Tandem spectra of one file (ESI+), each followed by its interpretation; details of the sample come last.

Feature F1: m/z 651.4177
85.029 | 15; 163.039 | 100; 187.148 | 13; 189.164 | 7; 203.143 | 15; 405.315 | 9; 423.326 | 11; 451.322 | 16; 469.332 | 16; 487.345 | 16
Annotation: By mass alone: 85.029 C4H5O2+. No confident formula. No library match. Elutes at 5.7 min.

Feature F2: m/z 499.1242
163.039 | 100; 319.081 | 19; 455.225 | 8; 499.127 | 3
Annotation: [M+H-H2O]+ of C25H24O12; a weak lead is Isochlorogenic acid A, O=C(C=Cc1ccc(O)c(O)c1)OC1CC(O)(C(=O)O)CC(OC(=O)C=Cc2ccc(O)c(O)c2)C1O or something close to it. A better scan would help confirm this. (p = 0.51). Elutes at 5.8 min.
Fragment ions: m/z 319.081 C16H15O7+; m/z 499.127 C25H23O11+ precursor
Possible structures (probability): Isochlorogenic acid A, O=C(C=Cc1ccc(O)c(O)c1)OC1CC(O)(C(=O)O)CC(OC(=O)C=Cc2ccc(O)c(O)c2)C1O as [M+H-H2O]+, p=0.30; Cynarin, O=C(C=Cc1ccc(O)c(O)c1)OC1CC(OC(=O)C=Cc2ccc(O)c(O)c2)(C(=O)O)CC(O)C1O as [M+H-H2O]+, p=0.08; 3,4-Dicaffeoyl-1,5-quinolactone, O=C(C=Cc1ccc(O)c(O)c1)OC1CC2(O)CC(OC2=O)C1OC(=O)C=Cc1ccc(O)c(O)c1 as [M+H]+, p=0.08; 3,4-di-O-caffeoylquinic acid, O=C(C=Cc1ccc(O)c(O)c1)OC1CC(O)(C(=O)O)CC(O)C1OC(=O)C=Cc1ccc(O)c(O)c1 as [M+H-H2O]+, p=0.07; O=C(C=Cc1ccc(O)c(O)c1)OC1C=C(C(=O)O)CC(OC(=O)C=Cc2ccc(O)c(O)c2)C1O as [M+H]+, p=0.05; none of these, p=0.42

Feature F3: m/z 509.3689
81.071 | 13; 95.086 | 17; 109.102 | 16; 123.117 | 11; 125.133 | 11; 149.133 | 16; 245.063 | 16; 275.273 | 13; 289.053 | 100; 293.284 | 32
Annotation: By mass alone: 149.133 C11H17+, 125.133 C9H17+, 123.117 C9H15+, 109.102 C8H13+, 95.086 C7H11+. No confident formula. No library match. Elutes at 5.7 min.

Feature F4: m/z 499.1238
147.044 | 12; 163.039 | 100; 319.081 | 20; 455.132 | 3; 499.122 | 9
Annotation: Best ion formula, uncertain: C23H24NaO11+. (p = 0.57). Elutes at 5.7 min.
Fragment ions: m/z 147.044 C9H7O2+; m/z 319.081 C16H15O7+; m/z 499.122 C23H24NaO11+ precursor

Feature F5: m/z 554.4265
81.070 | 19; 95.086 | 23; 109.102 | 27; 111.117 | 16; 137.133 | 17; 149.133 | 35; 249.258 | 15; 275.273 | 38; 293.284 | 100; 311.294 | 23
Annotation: C28H60NO9+; most likely C28H56O9 as [M+NH4]+. No structure assigned. (p = 0.79). Elutes at 5.7 min.
Fragment ions: m/z 81.070 C6H9+; m/z 95.086 C7H11+; m/z 109.102 C8H13+; m/z 111.117 C8H15+; m/z 137.133 C10H17+; m/z 149.133 C11H17+; m/z 249.258 C18H33+; m/z 275.273 C20H35+; m/z 293.284 C20H37O+

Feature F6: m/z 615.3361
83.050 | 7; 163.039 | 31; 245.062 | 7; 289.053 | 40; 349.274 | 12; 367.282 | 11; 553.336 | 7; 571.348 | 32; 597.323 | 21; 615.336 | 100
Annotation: C29H52NaO12+; most likely C29H52O12 as [M+Na]+. No structure assigned. (p = 0.87). Elutes at 5.7 min.
Fragment ions: m/z 83.050 C5H7O+; m/z 289.053 C9H14NaO9+; m/z 349.274 C22H37O3+; m/z 367.282 C20H40NaO4+; m/z 553.336 C28H50NaO9+; m/z 597.323 C29H50NaO11+; m/z 615.336 C29H52NaO12+ precursor

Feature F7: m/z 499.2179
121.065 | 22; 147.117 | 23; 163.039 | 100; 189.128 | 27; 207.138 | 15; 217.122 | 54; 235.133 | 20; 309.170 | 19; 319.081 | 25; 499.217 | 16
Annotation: Best ion formula, uncertain: C24H35O11+. A better scan would help confirm this. (p = 0.79). Elutes at 5.7 min.
Fragment ions: m/z 121.065 C8H9O+; m/z 147.117 C11H15+; m/z 189.128 C13H17O+; m/z 207.138 C13H19O2+; m/z 217.122 C14H17O2+; m/z 235.133 C14H19O3+; m/z 309.170 C17H25O5+; m/z 499.217 C24H35O11+ precursor

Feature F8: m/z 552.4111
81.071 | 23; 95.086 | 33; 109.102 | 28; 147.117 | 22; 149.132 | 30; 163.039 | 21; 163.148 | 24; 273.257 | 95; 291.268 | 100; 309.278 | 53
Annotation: Ranked ion formulas (unconfirmed): C28H58NO9+ (79% of fragment height). If right, neutral C28H54O9, [M+NH4]+. Assuming C28H58NO9+: assigned ions: 291.268 C20H35O+, 273.257 C20H33+, 163.148 C12H19+, 149.132 C11H17+, 147.117 C11H15+, 109.102 C8H13+, 95.086 C7H11+, 81.071 C6H9+. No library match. Elutes at 5.8 min.

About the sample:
Species: Euthamia graminifolia
Acquired on: Orbitrap Fusion
Material: leaf
Setting: botanical garden, adult live plants
Title: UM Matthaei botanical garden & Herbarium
